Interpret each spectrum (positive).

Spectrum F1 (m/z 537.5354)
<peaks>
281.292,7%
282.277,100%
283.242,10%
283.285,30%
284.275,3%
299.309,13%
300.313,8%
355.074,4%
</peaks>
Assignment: Composition C34H69N2O2+; not identified further. A better scan would help confirm this. tR 613 s.

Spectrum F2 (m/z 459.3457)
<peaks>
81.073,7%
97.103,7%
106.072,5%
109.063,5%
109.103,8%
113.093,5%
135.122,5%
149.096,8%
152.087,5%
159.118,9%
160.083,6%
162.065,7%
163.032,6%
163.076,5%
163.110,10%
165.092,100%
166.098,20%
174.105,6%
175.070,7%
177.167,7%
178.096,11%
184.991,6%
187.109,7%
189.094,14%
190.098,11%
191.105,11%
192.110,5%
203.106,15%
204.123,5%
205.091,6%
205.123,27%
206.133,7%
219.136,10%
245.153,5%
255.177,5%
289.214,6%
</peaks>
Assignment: Main product ions: 203.106 C13H15O2+, 191.105 C12H15O2+, 149.096 C10H13O+. Composition C29H47O4+; not identified further. tR 535 s.

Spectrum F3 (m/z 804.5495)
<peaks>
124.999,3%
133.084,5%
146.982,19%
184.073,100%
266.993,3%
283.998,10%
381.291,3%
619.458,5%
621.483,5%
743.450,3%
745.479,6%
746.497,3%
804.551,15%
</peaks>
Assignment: Peaks explained: 745.479 C43H70O8P+, 184.073 C5H15NO4P+. Ion C46H79NO8P+, likely [M+H]+ of C46H78NO8P; structure open. (p = 0.77). tR 527 s.

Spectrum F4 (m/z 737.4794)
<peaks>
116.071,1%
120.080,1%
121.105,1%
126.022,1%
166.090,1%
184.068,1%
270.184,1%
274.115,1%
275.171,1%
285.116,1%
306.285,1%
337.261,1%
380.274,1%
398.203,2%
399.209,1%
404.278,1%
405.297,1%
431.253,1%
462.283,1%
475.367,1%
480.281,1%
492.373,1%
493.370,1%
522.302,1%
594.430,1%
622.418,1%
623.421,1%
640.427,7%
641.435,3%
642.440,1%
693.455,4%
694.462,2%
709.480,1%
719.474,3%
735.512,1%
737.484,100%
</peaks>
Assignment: Assigned ions: 719.474 C40H64N4NaO6+, 641.435 C37H62NaO7+, 594.430 C32H61NNaO7+, 398.203 C20H29N3NaO4+. Ion formula probably C40H66N4NaO7+. (p = 0.68). tR 495 s.

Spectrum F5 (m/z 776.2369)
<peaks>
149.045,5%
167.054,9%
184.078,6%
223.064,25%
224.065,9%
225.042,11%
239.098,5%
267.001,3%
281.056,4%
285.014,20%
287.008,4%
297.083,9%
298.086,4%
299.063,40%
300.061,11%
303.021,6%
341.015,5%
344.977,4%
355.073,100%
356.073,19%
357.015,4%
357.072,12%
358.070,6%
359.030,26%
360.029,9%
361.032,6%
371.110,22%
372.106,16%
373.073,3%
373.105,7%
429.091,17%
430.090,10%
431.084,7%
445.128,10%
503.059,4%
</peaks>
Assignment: Reads as siloxane background ion. (p = 0.95). tR 613 s.

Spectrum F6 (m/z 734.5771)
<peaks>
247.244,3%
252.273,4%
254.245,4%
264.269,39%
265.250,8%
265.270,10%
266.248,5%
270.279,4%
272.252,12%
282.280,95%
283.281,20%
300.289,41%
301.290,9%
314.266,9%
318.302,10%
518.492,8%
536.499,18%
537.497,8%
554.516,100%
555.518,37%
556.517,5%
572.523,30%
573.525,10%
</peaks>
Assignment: Losses from the precursor: C6H10O5 to 572.523, C6H12O6 to 554.516. Peaks explained: 572.523 C34H70NO5+, 300.289 C18H38NO2+, 282.280 C18H36NO+, 266.248 C17H32NO+, 264.269 C18H34N+. Composition C40H80NO10+; not identified further. (p = 1.00). tR 592 s.

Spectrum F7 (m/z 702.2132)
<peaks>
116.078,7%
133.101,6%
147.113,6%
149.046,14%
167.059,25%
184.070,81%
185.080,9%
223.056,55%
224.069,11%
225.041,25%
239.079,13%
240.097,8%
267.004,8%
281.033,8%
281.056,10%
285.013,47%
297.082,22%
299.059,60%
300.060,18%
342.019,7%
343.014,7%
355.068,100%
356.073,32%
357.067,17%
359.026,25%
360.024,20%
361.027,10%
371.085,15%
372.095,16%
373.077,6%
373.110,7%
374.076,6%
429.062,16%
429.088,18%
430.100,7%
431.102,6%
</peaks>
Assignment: Reads as siloxane background ion. (p = 0.95). tR 584 s.

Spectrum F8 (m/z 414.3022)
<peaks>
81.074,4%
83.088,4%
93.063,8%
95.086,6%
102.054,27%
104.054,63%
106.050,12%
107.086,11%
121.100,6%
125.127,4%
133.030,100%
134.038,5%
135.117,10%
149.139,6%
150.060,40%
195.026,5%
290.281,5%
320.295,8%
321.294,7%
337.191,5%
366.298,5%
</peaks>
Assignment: Fragments with one fitting formula: 135.117 C10H15+, 107.086 C8H11+, 106.050 C3H8NO3+, 102.054 C4H8NO2+, 95.086 C7H11+. No formula scored well. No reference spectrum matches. tR 505 s.

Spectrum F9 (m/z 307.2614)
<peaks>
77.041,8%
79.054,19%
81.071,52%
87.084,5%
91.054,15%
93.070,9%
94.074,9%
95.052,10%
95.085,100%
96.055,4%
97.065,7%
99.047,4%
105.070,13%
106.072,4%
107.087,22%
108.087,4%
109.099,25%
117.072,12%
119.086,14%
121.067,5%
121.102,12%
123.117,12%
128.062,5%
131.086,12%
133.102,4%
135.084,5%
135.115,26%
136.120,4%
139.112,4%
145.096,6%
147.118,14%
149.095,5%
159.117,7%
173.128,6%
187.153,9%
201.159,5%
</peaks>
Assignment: Fragments with one fitting formula: 123.117 C9H15+, 105.070 C8H9+, 95.085 C7H11+, 91.054 C7H7+, 79.054 C6H7+. No formula scored well. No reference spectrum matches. tR 511 s.

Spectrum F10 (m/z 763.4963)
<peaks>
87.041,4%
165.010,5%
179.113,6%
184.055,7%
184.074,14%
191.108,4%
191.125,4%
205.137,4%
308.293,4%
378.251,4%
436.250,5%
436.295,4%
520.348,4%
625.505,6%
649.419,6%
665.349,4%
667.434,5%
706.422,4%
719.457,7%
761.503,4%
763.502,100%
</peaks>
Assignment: Ion formula probably C40H73N2NaO8P+. Another ion of the same compound would help confirm this. (p = 0.69). tR 504 s.

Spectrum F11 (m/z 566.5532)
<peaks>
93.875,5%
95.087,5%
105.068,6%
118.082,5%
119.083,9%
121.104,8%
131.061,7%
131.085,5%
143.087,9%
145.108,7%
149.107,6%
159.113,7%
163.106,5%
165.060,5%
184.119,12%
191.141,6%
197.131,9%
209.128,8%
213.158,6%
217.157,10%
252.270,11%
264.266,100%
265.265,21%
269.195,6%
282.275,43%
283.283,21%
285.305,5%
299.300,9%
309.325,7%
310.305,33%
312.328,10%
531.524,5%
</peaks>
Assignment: Fragments with one fitting formula: 149.107 C9H13N2+, 145.108 C5H13N4O+, 131.085 C10H11+. No formula scored well. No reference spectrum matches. tR 591 s.

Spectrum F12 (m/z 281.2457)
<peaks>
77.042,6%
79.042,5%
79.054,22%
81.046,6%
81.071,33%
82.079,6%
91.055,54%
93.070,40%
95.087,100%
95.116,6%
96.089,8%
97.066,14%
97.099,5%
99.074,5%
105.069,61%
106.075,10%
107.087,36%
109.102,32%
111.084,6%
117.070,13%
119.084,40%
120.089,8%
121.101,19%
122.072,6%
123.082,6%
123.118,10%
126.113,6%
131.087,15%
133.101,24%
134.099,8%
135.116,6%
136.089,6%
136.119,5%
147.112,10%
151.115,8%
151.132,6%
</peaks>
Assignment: Ion formula probably C18H33O2+. Class: Fatty Acyls. A better scan would help confirm this. (p = 0.89). tR 497 s.

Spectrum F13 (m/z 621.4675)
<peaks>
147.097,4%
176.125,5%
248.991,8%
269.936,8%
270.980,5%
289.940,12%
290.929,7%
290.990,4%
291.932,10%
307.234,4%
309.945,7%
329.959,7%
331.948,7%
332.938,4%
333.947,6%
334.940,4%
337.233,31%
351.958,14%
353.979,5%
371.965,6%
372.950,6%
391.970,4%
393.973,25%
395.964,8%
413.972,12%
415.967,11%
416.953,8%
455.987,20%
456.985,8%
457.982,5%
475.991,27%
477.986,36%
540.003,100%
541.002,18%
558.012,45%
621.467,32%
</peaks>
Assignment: Ion formula probably C35H66NaO7+. Another ion of the same compound would help confirm this. Much of the strong signal is not assigned to this ion. tR 507 s.

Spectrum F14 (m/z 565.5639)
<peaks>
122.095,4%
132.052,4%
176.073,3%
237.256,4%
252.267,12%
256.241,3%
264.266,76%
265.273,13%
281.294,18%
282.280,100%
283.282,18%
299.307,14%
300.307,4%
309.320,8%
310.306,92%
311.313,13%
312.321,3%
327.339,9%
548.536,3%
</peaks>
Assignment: Composition C36H73N2O2+; not identified further. A better scan would help confirm this. Much of the strong signal is not assigned to this ion. tR 602 s.

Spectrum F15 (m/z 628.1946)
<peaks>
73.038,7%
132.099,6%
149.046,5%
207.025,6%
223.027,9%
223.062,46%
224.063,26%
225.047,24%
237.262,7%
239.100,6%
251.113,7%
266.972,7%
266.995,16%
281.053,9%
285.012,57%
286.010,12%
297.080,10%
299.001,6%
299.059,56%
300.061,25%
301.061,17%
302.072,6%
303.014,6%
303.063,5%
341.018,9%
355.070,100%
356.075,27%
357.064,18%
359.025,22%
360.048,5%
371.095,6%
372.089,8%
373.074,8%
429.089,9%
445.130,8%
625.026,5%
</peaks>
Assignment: Reads as siloxane background ion. (p = 0.95). tR 553 s.

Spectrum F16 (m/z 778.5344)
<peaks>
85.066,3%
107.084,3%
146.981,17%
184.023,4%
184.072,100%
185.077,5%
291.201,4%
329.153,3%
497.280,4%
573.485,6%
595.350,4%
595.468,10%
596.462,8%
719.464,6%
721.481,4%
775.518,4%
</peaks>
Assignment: Fragments: 719.464 C41H68O8P+, 596.462 C31H67NO7P+, 573.485 C37H65O4+, 184.072 C5H15NO4P+. Tentatively the lipid PC 36:6 (C44H76NO8P, [M+H]+). (p = 0.63). tR 502 s.

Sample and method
Species: Mus musculus
Mass spectrometer: maXis
Preparation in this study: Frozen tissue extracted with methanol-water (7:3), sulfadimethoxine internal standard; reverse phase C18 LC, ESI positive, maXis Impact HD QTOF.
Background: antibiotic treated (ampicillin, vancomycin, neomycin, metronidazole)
Extract: methanol-water (7:3)
Material: ileum
Treatment: gavage of Taurocholic acid
Method: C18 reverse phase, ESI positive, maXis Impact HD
Health: healthy
Dataset: Antibiotic Mice All Tissue
Tags: Antibiotics, Bile Acids, Mice tissue
